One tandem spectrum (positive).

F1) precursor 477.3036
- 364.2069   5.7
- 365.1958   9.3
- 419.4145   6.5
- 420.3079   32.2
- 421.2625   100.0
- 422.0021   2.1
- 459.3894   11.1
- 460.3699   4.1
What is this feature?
Ion formula probably C28H44O4P+. The selected precursor is its M+2 isotope peak. It comes off at 19.2 min.

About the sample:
Sample origin: Homo sapiens
Acquired on: LTQ Orbitrap Velos
Preparation in this study: MPLEx chloroform/methanol extraction of cells, lipid (organic) phase dried; LC-MS/MS lipidomics in positive mode on a C18 HSS T3 column, LTQ Orbitrap Velos.
Method: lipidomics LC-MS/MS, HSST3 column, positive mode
Time: 36 h
Material: primary lung fibroblasts
Treatment: mock infection (control)
Data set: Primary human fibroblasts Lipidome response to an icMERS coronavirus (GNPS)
